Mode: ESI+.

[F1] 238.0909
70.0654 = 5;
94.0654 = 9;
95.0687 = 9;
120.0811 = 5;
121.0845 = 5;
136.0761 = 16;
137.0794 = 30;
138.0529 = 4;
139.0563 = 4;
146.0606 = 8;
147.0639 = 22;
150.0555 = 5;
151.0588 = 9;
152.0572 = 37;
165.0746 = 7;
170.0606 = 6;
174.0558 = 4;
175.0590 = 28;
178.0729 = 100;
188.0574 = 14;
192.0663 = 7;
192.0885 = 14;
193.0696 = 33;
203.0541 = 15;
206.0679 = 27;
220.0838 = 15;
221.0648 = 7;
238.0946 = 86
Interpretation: Ion formula probably C11H13N2O4+. What was isolated is the M+1 isotope of that ion. Collision energy 30.

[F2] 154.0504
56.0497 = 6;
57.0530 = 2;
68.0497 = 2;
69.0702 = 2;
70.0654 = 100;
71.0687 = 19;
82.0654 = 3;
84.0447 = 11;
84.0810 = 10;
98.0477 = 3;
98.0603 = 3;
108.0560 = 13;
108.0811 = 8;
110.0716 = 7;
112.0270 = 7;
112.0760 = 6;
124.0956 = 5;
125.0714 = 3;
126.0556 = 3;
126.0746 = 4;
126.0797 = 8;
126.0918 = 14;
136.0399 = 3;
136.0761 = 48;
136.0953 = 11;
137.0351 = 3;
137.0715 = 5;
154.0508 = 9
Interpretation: Ion formula probably C7H8NO3+. Collision energy 40.

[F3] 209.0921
70.0654 = 79 [C4H8N+ (loss of C6H5NO3)];
71.0858 = 20;
84.0446 = 22 [C4H6NO+ (loss of C6H7NO2)];
84.0810 = 13 [C5H10N+ (loss of C5H3NO3)];
86.0966 = 12;
94.0654 = 19 [C6H8N+ (loss of C4H5NO3)];
109.0764 = 8 [C6H9N2+ (loss of C4H4O3)];
110.0716 = 23;
121.0763 = 10 [C7H9N2+ (loss of C3H4O3)];
125.0713 = 30 [C6H9N2O+ (loss of C4H4O2)];
136.0764 = 8 [C8H10NO+ (loss of C2H3NO2)];
136.0872 = 14;
139.0871 = 100 [C7H11N2O+ (loss of C3H2O2)];
146.0604 = 8 [C9H8NO+ (loss of CH5NO2)];
149.0827 = 9;
153.1391 = 9;
164.0824 = 6;
166.0616 = 13;
167.0932 = 20;
174.0554 = 6 [C10H8NO2+ (loss of H2O + NH3)];
179.1549 = 34;
181.0978 = 93 [C9H13N2O2+ (loss of CO)];
181.1088 = 30;
181.1341 = 23;
191.1183 = 13;
192.0661 = 11 [C10H10NO3+ (loss of NH3)];
192.0775 = 8;
209.0927 = 46 [precursor]
Interpretation: [M+H]+ of C10H12N2O3; best candidate, uncertain: Kynurenine, Nc1ccccc1C(=O)CC(N)C(=O)O. Confidence 0.60. Collision energy 30.
Candidates, with the chance of each: Kynurenine, Nc1ccccc1C(=O)CC(N)C(=O)O as [M+H]+: 0.60; Cyclo(Pro-Glu), O=C(O)CCC1NC(=O)C2CCCN2C1=O as [M+H-H2O]+: 0.05; something else: 0.35

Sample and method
Organism: Bacteroides uniformis
Instrument: Thermo Orbitrap Exploris 480
Sample metadata: strain: strain D1; material: culture supernatant; medium: tryptic soy broth; condition: Control; chromatography: Reversed phase; CORTECS UPLC T3 (50 x 2.1mm, 1.6um)
Project: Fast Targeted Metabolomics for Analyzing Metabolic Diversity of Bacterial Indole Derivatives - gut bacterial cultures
